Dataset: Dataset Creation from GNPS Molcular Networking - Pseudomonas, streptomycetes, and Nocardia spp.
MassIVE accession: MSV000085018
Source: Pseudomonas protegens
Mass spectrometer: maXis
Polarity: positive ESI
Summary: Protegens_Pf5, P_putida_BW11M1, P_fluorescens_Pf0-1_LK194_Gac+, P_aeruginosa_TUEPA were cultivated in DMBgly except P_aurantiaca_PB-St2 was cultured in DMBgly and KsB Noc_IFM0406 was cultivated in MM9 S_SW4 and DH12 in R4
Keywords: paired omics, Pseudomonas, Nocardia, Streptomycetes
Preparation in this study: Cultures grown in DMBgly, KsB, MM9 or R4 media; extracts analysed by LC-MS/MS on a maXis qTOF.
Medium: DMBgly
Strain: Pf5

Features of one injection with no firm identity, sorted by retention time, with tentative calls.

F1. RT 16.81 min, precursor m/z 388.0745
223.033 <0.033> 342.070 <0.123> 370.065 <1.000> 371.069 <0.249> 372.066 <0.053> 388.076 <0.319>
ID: Neutral losses: H2O to 370.065, CH2O2 to 342.070. Tentative formulas, best first: C21H14N3O3S+ (65% of fragment height). The first would be C21H13N3O3S as [M+H]+. If C21H14N3O3S+: fragment formulas: 370.065 C21H12N3O2S+, 342.070 C20H12N3OS+. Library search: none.

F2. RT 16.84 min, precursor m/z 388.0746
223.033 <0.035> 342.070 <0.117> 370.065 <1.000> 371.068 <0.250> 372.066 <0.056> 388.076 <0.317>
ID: Neutral losses: H2O to 370.065, CH2O2 to 342.070. Tentative formulas, best first: C17H17ClF2NO5+ (71% of fragment height). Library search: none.

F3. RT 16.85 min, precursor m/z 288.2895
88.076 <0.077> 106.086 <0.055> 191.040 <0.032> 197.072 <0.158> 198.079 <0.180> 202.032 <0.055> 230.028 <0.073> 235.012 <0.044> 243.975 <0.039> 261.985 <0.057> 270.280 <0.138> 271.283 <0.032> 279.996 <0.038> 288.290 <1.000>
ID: Ion formula C17H38NO2+; adduct and structure open.

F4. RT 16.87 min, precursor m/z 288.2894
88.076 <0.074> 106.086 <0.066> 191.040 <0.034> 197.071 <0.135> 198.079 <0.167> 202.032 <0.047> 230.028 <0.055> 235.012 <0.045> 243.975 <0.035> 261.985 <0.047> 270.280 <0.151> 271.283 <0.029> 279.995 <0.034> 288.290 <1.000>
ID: Ion formula C17H38NO2+; adduct and structure open.

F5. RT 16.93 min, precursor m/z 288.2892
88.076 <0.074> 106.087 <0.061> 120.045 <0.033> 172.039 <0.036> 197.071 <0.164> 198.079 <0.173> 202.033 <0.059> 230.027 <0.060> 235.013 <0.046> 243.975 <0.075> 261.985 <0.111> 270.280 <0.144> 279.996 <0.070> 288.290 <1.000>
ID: Ion formula C17H38NO2+; adduct and structure open.

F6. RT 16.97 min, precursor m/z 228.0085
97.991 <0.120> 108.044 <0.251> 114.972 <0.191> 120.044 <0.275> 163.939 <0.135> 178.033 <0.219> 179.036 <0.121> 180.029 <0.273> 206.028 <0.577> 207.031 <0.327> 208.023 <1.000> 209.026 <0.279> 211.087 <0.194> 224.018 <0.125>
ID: Small ions: 108.044 C6H6NO+. No confident formula. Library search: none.

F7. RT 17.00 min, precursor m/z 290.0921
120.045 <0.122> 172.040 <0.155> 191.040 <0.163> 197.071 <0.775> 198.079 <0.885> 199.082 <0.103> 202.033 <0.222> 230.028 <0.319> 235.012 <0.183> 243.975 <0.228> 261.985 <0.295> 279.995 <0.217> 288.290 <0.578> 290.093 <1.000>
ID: Ion formula C17H12N3O2+; adduct and structure open. This scan alone may not settle the call.

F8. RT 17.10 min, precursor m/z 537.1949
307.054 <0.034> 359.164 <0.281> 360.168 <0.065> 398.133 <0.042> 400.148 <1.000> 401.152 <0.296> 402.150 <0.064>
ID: Tentative formulas, best first: C25H30N4NaO8+ (100% of fragment height). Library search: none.

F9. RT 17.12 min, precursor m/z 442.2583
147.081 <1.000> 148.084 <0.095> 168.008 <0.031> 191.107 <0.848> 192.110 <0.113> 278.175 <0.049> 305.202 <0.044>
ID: Tentative composition C26H36NO5+. (p = 0.89).
Peaks: 278.175 C16H24NO3+; 191.107 C12H15O2+; 147.081 C10H11O+

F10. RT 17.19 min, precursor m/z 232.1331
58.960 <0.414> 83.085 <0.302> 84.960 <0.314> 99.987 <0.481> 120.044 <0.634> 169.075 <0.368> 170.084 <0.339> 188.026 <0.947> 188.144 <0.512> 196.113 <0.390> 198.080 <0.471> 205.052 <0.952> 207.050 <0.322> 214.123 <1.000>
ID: Ion formula C14H18NO2+; adduct and structure open. Much of the strong signal is not assigned to this ion.

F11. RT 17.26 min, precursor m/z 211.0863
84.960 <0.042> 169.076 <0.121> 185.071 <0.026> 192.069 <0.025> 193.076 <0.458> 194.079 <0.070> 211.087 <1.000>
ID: Tentatively 1-acetyl beta carboline, CC(=O)c1nccc2c1[nH]c1ccccc12 or a related isomer (C13H10N2O, [M+H]+). (p = 0.58).
Structure candidates for C13H10N2O [M+H]+, most likely first: 0.35 1-acetyl beta carboline, CC(=O)c1nccc2c1[nH]c1ccccc12; 0.07 1-perimidin-4-ylideneethanol, CC(O)=c1ccc2cccc3ncnc1c23; 0.58 none of these
Peaks: 211.087 C13H11N2O+ (precursor); 193.076 C13H9N2+ (loss of H2O); 185.071 C11H9N2O+ (loss of C2H2); 169.076 C11H9N2+ (loss of C2H2O)

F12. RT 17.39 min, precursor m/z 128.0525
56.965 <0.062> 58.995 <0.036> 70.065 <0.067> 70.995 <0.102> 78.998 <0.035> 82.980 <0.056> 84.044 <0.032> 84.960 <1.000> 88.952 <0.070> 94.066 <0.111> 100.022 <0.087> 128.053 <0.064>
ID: Likely formula C6H9NS ([M+H]+, ion C6H10NS+). Much of the strong signal is not assigned to this ion.

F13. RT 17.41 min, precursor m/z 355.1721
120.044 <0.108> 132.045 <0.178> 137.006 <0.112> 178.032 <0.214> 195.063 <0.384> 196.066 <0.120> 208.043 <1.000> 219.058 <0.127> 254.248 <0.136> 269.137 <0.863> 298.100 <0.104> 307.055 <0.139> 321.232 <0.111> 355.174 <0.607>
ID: Ion formula C16H28NaO7+; adduct and structure open. This scan alone may not settle the call.

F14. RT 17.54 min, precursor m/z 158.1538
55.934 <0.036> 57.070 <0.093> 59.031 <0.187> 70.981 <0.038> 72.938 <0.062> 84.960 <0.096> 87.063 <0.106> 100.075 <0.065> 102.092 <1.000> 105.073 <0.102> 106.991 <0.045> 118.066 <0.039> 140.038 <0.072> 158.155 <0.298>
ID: Tentative composition C9H20NO+. (p = 0.87).
Peaks: 158.155 C9H20NO+ (precursor); 102.092 C5H12NO+ (loss of C4H8); 100.075 C5H10NO+ (loss of C4H10); 57.070 C4H9+

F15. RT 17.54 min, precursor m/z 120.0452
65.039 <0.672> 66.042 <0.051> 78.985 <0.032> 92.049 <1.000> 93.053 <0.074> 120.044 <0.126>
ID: Neutral losses: CO to 92.049. Small ions: 92.049 C6H6N+, 65.039 C5H5+. No confident formula. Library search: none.
